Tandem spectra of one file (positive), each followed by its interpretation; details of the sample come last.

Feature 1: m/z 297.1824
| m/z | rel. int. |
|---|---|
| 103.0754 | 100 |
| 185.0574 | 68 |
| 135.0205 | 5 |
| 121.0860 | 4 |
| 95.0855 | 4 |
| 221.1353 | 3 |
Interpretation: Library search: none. Ranked ion formulas (unconfirmed): C13H30O5P+, score 0.15. Low-mass fragments fit 103.0754 C5H11O2+. Elutes at 9.6 min.

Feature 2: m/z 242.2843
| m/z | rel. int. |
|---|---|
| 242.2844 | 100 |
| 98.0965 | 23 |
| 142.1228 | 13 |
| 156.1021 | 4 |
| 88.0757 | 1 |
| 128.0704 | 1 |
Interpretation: The ion is C16H36N+. Elutes at 9.8 min.

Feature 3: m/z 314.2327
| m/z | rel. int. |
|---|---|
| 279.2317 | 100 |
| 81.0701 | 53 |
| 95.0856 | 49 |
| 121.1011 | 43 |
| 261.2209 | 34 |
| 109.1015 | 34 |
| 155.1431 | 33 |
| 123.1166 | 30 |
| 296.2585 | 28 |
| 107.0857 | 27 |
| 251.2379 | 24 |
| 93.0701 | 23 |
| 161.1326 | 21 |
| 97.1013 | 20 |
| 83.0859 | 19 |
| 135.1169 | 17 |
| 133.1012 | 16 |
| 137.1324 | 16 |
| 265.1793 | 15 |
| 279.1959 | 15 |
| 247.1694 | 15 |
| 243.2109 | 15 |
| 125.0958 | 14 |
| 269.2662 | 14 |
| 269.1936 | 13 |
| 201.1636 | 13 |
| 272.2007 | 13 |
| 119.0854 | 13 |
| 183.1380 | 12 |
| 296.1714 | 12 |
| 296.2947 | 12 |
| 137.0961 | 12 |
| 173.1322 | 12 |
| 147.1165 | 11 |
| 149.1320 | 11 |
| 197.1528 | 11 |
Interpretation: Ion C17H32NO4+, likely [M+NH4]+ of C17H28O4; structure open. (p = 0.89). Elutes at 9.9 min.
Peak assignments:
- 279.1959 C17H27O3+
- 265.1793 C16H25O3+
- 247.1694 C16H23O2+
- 201.1636 C15H21+
- 183.1380 C11H19O2+
- 161.1326 C12H17+
- 155.1431 C10H19O+
- 149.1320 C11H17+
- 147.1165 C11H15+
- 137.1324 C10H17+
- 137.0961 C9H13O+
- 135.1169 C10H15+
- 133.1012 C10H13+
- 125.0958 C8H13O+
- 123.1166 C9H15+
- 121.1011 C9H13+
- 119.0854 C9H11+
- 109.1015 C8H13+
- 107.0857 C8H11+
- 97.1013 C7H13+
- 95.0856 C7H11+
- 93.0701 C7H9+
- 83.0859 C6H11+
- 81.0701 C6H9+

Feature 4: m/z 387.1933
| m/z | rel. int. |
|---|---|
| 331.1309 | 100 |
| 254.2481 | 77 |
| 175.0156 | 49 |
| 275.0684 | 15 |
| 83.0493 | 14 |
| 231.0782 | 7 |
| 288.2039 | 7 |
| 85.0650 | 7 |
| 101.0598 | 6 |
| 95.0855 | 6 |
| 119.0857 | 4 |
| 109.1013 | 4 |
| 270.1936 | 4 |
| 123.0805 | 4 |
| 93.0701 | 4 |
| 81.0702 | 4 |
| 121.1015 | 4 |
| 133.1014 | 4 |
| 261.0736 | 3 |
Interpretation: Ion C21H27N2O5+, likely [M+H]+ of C21H26N2O5; structure open. Elutes at 9.7 min.

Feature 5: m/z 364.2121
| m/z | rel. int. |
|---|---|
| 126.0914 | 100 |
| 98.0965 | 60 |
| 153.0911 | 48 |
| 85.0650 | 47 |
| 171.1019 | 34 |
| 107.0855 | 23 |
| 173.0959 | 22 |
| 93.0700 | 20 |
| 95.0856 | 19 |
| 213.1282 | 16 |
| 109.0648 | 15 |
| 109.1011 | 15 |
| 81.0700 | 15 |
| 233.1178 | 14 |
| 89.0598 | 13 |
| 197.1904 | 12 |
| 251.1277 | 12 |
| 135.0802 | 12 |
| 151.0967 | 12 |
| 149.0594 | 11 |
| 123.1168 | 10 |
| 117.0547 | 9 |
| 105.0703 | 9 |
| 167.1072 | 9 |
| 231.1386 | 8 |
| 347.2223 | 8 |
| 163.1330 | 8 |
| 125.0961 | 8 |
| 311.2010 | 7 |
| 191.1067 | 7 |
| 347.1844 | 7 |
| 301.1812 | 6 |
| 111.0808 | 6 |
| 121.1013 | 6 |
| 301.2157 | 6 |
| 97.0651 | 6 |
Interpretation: The ion is C20H30NO5+. This scan alone may not settle the call. (p = 0.91). Elutes at 9.7 min.
Peak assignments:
- 347.1844 C20H27O5+
- 301.1812 C19H25O3+
- 251.1277 C14H19O4+
- 233.1178 C14H17O3+
- 231.1386 C15H19O2+
- 213.1282 C15H17O+
- 197.1904 C13H25O+
- 191.1067 C12H15O2+
- 173.0959 C12H13O+
- 171.1019 C9H15O3+
- 167.1072 C10H15O2+
- 163.1330 C8H19O3+
- 153.0911 C9H13O2+
- 151.0967 C6H15O4+
- 149.0594 C9H9O2+
- 135.0802 C9H11O+
- 125.0961 C8H13O+
- 123.1168 C9H15+
- 121.1013 C9H13+
- 117.0547 C5H9O3+
- 111.0808 C7H11O+
- 109.1011 C8H13+
- 109.0648 C7H9O+
- 107.0855 C8H11+
- 105.0703 C8H9+
- 97.0651 C6H9O+
- 95.0856 C7H11+
- 93.0700 C7H9+
- 85.0650 C5H9O+
- 81.0700 C6H9+

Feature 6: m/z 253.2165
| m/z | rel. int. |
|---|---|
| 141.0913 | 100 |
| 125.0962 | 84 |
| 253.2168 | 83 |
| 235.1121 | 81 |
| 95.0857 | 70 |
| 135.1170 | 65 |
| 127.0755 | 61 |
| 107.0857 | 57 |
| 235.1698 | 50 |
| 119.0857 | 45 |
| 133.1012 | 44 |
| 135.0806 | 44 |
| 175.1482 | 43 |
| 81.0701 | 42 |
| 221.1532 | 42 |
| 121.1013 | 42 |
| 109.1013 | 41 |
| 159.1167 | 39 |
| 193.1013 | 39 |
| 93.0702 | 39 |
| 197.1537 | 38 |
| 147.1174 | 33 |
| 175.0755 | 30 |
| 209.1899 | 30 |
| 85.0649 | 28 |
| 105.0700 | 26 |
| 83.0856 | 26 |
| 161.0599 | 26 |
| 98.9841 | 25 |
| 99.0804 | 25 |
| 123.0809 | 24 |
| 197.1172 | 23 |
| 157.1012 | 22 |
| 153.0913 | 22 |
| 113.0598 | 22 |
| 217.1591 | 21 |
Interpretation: Tentative composition C16H29O2+. (p = 0.75). Elutes at 9.8 min.
Peak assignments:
- 253.2168 C16H29O2+ (precursor)
- 209.1899 C14H25O+
- 197.1537 C12H21O2+
- 175.1482 C13H19+
- 153.0913 C9H13O2+
- 141.0913 C8H13O2+
- 135.1170 C10H15+
- 135.0806 C9H11O+
- 133.1012 C10H13+
- 127.0755 C7H11O2+
- 125.0962 C8H13O+
- 123.0809 C8H11O+
- 121.1013 C9H13+
- 119.0857 C9H11+
- 113.0598 C6H9O2+
- 109.1013 C8H13+
- 107.0857 C8H11+
- 105.0700 C8H9+
- 99.0804 C6H11O+
- 95.0857 C7H11+
- 93.0702 C7H9+
- 85.0649 C5H9O+
- 83.0856 C6H11+
- 81.0701 C6H9+

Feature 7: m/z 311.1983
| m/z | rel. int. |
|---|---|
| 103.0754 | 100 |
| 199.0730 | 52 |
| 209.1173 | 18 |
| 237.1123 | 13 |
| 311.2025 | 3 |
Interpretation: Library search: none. Ranked ion formulas (unconfirmed): C14H32O5P+, score 0.32. Low-mass fragments fit 103.0754 C5H11O2+. Elutes at 9.4 min.

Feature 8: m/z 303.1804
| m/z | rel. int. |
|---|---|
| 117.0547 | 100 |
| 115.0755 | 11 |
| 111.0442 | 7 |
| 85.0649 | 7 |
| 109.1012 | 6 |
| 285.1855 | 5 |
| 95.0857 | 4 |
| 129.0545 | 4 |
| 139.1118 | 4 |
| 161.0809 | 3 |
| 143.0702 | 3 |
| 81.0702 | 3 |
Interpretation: Tentative composition C15H27O6+. (p = 0.84). Elutes at 9.6 min.
Peak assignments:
- 117.0547 C5H9O3+
- 115.0755 C6H11O2+
- 111.0442 C6H7O2+
- 109.1012 C8H13+
- 85.0649 C5H9O+

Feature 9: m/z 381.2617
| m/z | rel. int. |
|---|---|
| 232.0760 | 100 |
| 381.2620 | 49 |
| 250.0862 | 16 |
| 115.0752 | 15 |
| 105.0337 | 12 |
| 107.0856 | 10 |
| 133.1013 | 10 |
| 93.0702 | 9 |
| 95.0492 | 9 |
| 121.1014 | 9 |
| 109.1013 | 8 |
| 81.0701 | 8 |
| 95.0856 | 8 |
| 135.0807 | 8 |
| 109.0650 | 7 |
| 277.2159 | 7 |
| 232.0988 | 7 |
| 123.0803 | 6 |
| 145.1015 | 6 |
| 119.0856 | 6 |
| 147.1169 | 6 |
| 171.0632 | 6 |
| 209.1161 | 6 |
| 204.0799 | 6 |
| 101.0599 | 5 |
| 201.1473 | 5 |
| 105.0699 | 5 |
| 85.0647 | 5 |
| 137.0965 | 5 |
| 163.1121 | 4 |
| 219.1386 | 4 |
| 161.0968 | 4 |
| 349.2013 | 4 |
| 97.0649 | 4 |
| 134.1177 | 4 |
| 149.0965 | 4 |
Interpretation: Tentative composition C20H38NaO5+. Another ion of the same compound would help confirm this. Elutes at 9.9 min.

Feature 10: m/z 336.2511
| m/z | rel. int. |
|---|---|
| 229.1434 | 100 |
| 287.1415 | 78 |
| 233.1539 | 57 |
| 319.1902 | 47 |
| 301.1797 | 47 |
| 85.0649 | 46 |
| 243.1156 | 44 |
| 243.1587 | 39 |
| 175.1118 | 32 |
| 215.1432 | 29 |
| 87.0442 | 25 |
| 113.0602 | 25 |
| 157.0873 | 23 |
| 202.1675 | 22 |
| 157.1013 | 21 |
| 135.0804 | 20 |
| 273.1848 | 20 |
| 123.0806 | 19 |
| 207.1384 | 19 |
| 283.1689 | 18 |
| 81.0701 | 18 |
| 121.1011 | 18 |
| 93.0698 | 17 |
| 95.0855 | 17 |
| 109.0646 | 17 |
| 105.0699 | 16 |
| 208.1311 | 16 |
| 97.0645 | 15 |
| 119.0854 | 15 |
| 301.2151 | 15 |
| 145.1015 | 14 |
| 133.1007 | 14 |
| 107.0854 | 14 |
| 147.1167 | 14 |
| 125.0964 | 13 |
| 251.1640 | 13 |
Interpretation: The ion is C18H35NNaO3+. This scan alone may not settle the call. Much of the strong signal is not assigned to this ion. Elutes at 9.6 min.

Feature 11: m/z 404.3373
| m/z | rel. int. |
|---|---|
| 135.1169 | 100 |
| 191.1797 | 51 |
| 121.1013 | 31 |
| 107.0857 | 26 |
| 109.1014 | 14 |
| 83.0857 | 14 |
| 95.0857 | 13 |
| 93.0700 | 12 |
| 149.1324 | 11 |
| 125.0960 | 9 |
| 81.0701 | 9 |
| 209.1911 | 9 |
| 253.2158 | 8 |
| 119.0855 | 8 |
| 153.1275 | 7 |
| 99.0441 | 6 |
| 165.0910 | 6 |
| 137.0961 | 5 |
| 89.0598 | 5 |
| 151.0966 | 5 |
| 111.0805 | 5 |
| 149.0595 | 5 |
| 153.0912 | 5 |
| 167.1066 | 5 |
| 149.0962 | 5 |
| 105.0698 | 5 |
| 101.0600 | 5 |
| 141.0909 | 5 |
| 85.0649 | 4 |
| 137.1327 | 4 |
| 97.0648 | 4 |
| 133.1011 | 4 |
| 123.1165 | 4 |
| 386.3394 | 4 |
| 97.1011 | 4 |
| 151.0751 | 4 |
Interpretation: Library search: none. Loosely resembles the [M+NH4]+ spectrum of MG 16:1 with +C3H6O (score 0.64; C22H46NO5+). Ranked ion formulas (unconfirmed): C22H46NO5+, score 0.82. The first would be C22H42O5 as [M+NH4]+. If C22H46NO5+: peaks explained: 209.1911 C14H25O+, 191.1797 C14H23+, 167.1066 C10H15O2+, 165.0910 C10H13O2+, 153.1275 C10H17O+, 153.0912 C9H13O2+, 151.0966 C6H15O4+, 149.1324 C11H17+, 149.0962 C10H13O+, 149.0595 C9H9O2+, 141.0909 C8H13O2+, 137.1327 C10H17+, 137.0961 C9H13O+, 135.1169 C10H15+, 125.0960 C8H13O+, 121.1013 C9H13+, 119.0855 C9H11+, 111.0805 C7H11O+, 109.1014 C8H13+, 107.0857 C8H11+, 105.0698 C8H9+, 101.0600 C5H9O2+, 99.0441 C5H7O2+, 97.0648 C6H9O+, 95.0857 C7H11+, 93.0700 C7H9+, 85.0649 C5H9O+, 83.0857 C6H11+, 81.0701 C6H9+. Elutes at 9.8 min.

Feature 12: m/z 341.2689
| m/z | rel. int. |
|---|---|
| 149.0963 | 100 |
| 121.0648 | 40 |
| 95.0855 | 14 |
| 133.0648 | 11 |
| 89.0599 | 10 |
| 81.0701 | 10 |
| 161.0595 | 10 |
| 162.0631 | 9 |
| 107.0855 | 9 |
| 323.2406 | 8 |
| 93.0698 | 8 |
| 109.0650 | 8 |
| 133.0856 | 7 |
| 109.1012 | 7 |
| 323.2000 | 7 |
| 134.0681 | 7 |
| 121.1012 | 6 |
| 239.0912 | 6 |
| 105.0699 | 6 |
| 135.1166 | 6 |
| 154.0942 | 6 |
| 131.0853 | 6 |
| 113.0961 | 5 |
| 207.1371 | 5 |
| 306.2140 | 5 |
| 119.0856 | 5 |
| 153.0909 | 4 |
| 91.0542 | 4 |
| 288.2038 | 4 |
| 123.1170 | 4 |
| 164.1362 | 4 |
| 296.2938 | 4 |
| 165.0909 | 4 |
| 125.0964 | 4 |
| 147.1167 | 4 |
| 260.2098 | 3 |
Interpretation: Ion C20H37O4+, likely [M+H]+ of C20H36O4; structure open. (p = 0.87). Elutes at 9.8 min.
Peak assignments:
- 153.0909 C9H13O2+
- 149.0963 C10H13O+
- 135.1166 C10H15+
- 133.0648 C9H9O+
- 131.0853 C10H11+
- 123.1170 C9H15+
- 121.1012 C9H13+
- 121.0648 C8H9O+
- 119.0856 C9H11+
- 113.0961 C7H13O+
- 109.1012 C8H13+
- 109.0650 C7H9O+
- 107.0855 C8H11+
- 105.0699 C8H9+
- 95.0855 C7H11+
- 93.0698 C7H9+
- 91.0542 C7H7+
- 81.0701 C6H9+

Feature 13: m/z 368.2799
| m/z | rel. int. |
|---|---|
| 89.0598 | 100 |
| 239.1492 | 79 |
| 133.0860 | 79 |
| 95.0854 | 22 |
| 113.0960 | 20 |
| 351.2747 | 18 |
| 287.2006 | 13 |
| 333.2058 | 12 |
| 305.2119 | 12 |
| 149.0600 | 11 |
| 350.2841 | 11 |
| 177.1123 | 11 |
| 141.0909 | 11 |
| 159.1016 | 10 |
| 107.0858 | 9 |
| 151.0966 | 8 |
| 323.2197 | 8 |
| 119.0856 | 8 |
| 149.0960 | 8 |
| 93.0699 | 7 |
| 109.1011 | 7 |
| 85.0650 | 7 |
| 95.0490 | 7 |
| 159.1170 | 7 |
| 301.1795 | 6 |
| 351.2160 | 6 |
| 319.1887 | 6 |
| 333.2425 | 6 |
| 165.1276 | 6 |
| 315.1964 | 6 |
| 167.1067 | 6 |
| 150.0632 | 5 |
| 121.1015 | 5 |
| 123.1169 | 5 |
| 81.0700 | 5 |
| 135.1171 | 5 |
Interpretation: Ion C21H38NO4+, likely [M+NH4]+ of C21H34O4; structure open. (p = 0.78). Elutes at 9.6 min.
Peak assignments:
- 333.2425 C21H33O3+
- 305.2119 C19H29O3+
- 287.2006 C19H27O2+
- 167.1067 C10H15O2+
- 165.1276 C11H17O+
- 159.1170 C12H15+
- 159.1016 C8H15O3+
- 151.0966 C6H15O4+
- 149.0960 C10H13O+
- 149.0600 C9H9O2+
- 141.0909 C8H13O2+
- 135.1171 C10H15+
- 123.1169 C9H15+
- 121.1015 C9H13+
- 119.0856 C9H11+
- 113.0960 C7H13O+
- 109.1011 C8H13+
- 107.0858 C8H11+
- 95.0854 C7H11+
- 95.0490 C6H7O+
- 93.0699 C7H9+
- 85.0650 C5H9O+
- 81.0700 C6H9+

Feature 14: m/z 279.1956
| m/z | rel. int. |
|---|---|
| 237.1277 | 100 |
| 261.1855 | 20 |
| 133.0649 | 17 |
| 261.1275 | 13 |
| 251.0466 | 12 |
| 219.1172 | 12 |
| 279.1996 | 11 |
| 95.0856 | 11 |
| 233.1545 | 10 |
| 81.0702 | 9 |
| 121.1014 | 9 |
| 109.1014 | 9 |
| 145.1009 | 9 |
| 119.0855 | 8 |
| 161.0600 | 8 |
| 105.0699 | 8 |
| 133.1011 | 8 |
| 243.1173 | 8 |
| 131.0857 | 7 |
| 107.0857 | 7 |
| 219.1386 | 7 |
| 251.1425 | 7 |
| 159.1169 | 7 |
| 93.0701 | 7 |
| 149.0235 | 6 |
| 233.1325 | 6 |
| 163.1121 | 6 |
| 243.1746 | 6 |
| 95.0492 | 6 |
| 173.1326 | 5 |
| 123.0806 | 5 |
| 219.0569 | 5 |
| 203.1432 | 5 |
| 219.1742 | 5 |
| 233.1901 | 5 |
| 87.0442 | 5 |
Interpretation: The ion is C17H27O3+. Elutes at 9.7 min.

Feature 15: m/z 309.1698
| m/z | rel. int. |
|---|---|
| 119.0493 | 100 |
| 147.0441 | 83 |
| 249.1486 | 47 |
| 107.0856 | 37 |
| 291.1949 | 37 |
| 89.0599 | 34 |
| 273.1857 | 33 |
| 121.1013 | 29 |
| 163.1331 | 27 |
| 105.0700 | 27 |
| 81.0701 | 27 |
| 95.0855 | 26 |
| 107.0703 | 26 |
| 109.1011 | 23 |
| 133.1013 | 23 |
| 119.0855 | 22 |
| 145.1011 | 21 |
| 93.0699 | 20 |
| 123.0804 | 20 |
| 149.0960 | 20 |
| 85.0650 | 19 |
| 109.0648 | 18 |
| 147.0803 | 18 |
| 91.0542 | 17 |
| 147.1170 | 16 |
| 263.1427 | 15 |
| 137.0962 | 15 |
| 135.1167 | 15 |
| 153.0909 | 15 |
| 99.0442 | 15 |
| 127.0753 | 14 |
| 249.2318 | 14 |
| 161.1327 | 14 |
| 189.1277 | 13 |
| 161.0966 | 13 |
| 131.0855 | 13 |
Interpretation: Ion C17H25O5+, likely [M+H]+ of C17H24O5; structure open. (p = 0.90). Elutes at 9.5 min.
Peak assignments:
- 249.1486 C15H21O3+
- 189.1277 C13H17O+
- 163.1331 C8H19O3+
- 161.1327 C12H17+
- 161.0966 C11H13O+
- 153.0909 C9H13O2+
- 149.0960 C10H13O+
- 147.1170 C11H15+
- 147.0803 C10H11O+
- 147.0441 C9H7O2+
- 145.1011 C11H13+
- 137.0962 C9H13O+
- 135.1167 C10H15+
- 133.1013 C10H13+
- 131.0855 C10H11+
- 127.0753 C7H11O2+
- 123.0804 C8H11O+
- 121.1013 C9H13+
- 119.0855 C9H11+
- 119.0493 C8H7O+
- 109.1011 C8H13+
- 109.0648 C7H9O+
- 107.0856 C8H11+
- 107.0703 C4H11O3+
- 105.0700 C8H9+
- 99.0442 C5H7O2+
- 95.0855 C7H11+
- 93.0699 C7H9+
- 91.0542 C7H7+
- 85.0650 C5H9O+
- 81.0701 C6H9+

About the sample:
Source given for the study: environmental samples
Acquired on: Q Exactive
Material: reef water dissolved organic matter
Setting: coral reef
Project: Moorea2021 Diel PearlJam Recharge
